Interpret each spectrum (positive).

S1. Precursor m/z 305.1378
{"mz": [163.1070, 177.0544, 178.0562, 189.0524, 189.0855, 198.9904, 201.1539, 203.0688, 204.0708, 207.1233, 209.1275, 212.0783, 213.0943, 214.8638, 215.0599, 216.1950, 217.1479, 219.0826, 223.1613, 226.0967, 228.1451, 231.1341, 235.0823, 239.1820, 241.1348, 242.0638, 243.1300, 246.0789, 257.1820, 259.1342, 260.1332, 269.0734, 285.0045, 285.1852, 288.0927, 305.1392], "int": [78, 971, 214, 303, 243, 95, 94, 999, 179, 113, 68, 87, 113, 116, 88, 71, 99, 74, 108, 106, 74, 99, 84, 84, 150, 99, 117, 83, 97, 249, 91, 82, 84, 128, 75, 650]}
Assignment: Tentative composition C17H21O5+. Observed at 244 s.

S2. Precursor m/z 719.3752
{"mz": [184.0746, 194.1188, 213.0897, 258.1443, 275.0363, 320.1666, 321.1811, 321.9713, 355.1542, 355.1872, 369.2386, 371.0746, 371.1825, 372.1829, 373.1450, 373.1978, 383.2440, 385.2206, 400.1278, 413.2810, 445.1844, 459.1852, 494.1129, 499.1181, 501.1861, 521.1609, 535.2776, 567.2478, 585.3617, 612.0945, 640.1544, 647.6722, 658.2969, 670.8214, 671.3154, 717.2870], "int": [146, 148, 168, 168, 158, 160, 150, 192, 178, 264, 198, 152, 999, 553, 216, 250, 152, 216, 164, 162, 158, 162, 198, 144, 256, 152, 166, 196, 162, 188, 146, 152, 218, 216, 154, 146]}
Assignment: Tentative composition C40H56NaO10+. Observed at 295 s.
Peaks: 275.0363 C8H12NaO9+; 321.1811 C20H26NaO2+; 355.1542 C21H23O5+; 355.1872 C20H28NaO4+; 369.2386 C22H34NaO3+; 371.1825 C20H28NaO5+; 373.1450 C15H26NaO9+; 373.1978 C20H30NaO5+; 383.2440 C21H35O6+; 400.1278 C23H21NaO5+•; 413.2810 C28H38NaO+; 501.1861 C28H30NaO7+

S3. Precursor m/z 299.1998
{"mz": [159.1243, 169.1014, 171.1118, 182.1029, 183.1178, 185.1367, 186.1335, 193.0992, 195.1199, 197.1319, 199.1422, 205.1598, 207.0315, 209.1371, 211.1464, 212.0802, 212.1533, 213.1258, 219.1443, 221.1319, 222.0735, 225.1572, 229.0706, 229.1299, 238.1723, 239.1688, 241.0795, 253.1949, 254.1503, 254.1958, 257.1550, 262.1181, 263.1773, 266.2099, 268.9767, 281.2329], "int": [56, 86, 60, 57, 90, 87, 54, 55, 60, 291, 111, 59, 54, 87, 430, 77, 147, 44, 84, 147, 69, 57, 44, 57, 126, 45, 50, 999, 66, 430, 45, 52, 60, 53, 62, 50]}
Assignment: Ion formula C20H27O2+; adduct and structure open. A better scan would help confirm this. Observed at 241 s.
Peaks: 169.1014 C13H13+ loss of C7H14O2; 197.1319 C15H17+ loss of C5H10O2; 221.1319 C17H17+ loss of C3H10O2; 238.1723 C18H22+•; 253.1949 C19H25+ loss of CH2O2

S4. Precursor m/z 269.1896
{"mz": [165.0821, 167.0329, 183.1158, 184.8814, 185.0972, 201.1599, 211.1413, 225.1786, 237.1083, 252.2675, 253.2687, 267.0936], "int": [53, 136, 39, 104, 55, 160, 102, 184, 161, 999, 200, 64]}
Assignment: Tentative composition C19H25O+. May be an in-source fragment. Some main peaks are unassigned, so the spectrum may be mixed. Observed at 285 s.

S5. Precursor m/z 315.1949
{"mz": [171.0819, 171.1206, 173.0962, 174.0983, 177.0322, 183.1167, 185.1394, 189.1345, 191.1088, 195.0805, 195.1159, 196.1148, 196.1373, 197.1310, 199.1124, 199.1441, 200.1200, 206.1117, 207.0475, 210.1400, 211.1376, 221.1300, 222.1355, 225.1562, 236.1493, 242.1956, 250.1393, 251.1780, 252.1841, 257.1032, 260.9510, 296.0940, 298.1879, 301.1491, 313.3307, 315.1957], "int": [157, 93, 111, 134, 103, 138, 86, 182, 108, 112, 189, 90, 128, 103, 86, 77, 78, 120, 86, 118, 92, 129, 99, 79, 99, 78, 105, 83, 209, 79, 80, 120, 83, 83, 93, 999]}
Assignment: Tentative composition C20H27O3+. Observed at 196 s.

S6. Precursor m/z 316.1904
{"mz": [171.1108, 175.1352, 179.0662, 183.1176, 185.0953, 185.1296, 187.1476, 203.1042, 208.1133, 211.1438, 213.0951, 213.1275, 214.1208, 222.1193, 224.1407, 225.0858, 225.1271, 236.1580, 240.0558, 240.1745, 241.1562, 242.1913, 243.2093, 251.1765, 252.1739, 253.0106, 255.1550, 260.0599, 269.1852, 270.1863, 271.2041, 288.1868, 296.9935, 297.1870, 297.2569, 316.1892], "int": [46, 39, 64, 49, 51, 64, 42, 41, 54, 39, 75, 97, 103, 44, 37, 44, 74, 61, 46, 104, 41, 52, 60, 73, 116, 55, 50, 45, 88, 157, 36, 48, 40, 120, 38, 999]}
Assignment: Tentative composition C19H26NO3+. Observed at 261 s.

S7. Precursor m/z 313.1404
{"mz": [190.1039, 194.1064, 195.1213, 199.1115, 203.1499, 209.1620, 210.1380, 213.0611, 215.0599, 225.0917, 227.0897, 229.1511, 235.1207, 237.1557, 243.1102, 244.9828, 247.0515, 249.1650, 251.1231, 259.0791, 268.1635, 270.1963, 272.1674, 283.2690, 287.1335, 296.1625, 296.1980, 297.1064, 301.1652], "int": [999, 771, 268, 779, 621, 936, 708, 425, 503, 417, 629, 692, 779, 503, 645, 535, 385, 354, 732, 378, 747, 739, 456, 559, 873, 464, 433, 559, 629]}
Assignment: Ion formula C17H22NaO4+; adduct and structure open. Another ion of the same compound would help confirm this. Some main peaks are unassigned, so the spectrum may be mixed. Observed at 274 s.

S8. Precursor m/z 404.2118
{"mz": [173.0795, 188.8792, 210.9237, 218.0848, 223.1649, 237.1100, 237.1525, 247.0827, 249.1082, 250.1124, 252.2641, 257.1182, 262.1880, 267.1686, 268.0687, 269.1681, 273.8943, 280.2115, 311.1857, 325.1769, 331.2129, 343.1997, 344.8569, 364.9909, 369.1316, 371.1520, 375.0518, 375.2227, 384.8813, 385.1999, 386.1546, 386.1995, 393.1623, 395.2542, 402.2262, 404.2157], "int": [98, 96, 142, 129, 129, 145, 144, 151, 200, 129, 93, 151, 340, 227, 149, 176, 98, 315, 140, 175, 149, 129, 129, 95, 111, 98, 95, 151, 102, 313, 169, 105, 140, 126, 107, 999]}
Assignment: Tentative composition C21H32NaO6+. The selected precursor is its M+1 isotope peak. Observed at 354 s.

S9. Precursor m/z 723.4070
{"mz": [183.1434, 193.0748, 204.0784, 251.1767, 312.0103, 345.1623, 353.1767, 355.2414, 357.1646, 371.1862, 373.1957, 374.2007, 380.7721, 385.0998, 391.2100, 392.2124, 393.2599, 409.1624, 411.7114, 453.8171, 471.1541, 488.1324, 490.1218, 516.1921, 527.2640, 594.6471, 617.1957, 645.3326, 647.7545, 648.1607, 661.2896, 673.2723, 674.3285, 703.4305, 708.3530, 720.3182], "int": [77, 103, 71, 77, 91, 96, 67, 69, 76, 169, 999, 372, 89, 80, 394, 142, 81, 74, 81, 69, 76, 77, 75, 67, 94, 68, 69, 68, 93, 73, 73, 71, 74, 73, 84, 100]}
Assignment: Tentative composition C40H60NaO10+. Observed at 280 s.
Peaks: 355.2414 C27H31+; 357.1646 C28H21+; 371.1862 C22H27O5+; 373.1957 C29H25+; 393.2599 C21H38NaO5+; 527.2640 C30H39O8+ loss of C10H21NaO2

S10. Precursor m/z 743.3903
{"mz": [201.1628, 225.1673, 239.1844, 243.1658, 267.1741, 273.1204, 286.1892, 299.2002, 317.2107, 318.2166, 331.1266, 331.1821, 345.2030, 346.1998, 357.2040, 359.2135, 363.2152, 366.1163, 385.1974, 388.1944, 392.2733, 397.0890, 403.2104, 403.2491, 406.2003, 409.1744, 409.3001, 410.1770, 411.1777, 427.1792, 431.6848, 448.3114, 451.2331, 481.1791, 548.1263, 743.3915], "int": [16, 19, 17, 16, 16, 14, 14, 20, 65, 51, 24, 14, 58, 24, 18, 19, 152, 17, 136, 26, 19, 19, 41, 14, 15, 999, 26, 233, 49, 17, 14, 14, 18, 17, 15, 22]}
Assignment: Candidate ion formulas, none certain: C44H59N2O4S2+ (100% of fragment height). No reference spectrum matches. Observed at 344 s.

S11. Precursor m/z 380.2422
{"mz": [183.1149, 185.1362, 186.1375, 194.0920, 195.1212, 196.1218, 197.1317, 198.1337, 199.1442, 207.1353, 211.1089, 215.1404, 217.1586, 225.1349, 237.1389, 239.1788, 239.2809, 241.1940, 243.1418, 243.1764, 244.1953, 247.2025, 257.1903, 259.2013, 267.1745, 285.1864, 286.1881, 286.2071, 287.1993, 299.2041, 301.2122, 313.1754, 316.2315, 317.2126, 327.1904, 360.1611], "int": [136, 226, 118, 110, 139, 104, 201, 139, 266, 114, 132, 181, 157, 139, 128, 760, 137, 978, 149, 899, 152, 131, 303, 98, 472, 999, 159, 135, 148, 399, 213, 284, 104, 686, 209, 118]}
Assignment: C21H34NO5+; most likely C21H30O5 as [M+NH4]+. No structure assigned. Observed at 345 s.

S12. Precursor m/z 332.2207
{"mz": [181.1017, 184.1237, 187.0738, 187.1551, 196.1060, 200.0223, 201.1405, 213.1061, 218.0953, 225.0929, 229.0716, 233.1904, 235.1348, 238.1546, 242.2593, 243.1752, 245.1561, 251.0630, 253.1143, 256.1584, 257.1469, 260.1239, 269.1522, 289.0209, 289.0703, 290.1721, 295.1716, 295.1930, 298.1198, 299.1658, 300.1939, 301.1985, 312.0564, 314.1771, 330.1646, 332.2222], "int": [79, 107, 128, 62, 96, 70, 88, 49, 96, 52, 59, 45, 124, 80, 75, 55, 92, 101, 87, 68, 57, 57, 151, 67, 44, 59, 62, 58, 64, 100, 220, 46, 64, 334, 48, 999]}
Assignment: Ion formula C20H30NO3+; adduct and structure open. A better scan would help confirm this. Observed at 230 s.

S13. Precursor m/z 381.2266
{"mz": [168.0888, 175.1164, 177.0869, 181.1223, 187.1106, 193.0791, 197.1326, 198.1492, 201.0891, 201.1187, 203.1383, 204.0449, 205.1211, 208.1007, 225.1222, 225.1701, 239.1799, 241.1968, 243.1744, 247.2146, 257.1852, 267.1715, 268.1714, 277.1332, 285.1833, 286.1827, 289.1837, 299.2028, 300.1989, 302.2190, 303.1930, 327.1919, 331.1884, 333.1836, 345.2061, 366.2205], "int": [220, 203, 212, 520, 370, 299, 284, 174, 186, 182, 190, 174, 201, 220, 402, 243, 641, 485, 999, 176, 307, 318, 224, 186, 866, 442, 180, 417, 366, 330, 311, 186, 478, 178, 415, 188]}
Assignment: C21H33O6+; most likely C21H32O6 as [M+H]+. No structure assigned. Observed at 347 s.

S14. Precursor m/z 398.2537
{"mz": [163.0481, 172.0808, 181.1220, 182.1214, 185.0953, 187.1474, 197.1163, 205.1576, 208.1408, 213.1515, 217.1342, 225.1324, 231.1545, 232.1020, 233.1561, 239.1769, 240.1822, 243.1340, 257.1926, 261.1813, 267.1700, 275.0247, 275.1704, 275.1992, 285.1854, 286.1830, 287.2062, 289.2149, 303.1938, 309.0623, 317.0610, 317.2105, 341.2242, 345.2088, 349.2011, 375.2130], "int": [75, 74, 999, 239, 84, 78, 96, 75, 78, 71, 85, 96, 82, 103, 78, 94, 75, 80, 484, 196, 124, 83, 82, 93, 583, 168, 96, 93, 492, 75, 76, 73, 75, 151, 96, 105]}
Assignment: Tentative composition C21H36NO6+. Observed at 346 s.
Peaks: 181.1220 C11H17O2+; 185.0953 C13H13O+; 187.1474 C14H19+; 197.1163 C11H17O3+; 205.1576 C14H21O+ loss of C7H15NO5; 225.1324 C9H21O6+ loss of C12H15N; 275.1992 C18H27O2+ loss of C3H9NO4; 285.1854 C19H25O2+ loss of C2H11NO4; 289.2149 C19H29O2+ loss of C2H7NO4; 303.1938 C19H27O3+ loss of C2H9NO3; 317.2105 C20H29O3+ loss of CH7NO3; 349.2011 C20H29O5+ loss of CH7NO

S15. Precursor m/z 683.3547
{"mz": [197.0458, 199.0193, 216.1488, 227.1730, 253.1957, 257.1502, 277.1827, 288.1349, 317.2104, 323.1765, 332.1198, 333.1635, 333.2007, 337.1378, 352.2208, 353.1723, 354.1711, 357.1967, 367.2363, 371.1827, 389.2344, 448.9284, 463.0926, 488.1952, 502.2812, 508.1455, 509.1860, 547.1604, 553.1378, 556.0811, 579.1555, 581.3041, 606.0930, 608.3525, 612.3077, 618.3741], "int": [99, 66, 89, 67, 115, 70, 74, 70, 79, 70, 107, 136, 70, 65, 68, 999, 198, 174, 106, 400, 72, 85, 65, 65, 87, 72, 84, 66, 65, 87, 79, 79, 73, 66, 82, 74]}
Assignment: Tentative composition C40H52NaO8+. Observed at 327 s.
Peaks: 253.1957 C19H25+; 257.1502 C15H22NaO2+; 317.2104 C20H29O3+; 332.1198 C25H16O+•; 333.1635 C26H21+; 353.1723 C20H26NaO4+; 371.1827 C20H28NaO5+

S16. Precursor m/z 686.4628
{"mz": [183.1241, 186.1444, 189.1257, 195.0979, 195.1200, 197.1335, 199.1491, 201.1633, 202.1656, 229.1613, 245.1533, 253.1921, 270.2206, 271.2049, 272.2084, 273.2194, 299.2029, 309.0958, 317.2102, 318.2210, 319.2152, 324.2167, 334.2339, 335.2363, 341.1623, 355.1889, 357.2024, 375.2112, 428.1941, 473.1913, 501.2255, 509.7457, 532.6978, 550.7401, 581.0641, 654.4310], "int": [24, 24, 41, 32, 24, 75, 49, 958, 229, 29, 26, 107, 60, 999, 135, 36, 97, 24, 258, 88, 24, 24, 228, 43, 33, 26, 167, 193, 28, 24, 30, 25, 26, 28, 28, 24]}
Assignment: Tentative composition C40H64NO8+. Another ion of the same compound would help confirm this. Observed at 336 s.
Peaks: 201.1633 C15H21+; 270.2206 C19H28N+; 271.2049 C19H27O+; 317.2102 C20H29O3+; 318.2210 C23H28N+; 375.2112 C29H27+

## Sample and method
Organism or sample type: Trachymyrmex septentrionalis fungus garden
Instrument: maXis
Study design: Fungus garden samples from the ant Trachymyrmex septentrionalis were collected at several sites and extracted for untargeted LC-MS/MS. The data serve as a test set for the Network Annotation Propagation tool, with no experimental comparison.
Extract: dichloromethane/methanol
Method: C18 reversed phase, ESI, maXis Q-TOF
Material: fungus garden
Dataset: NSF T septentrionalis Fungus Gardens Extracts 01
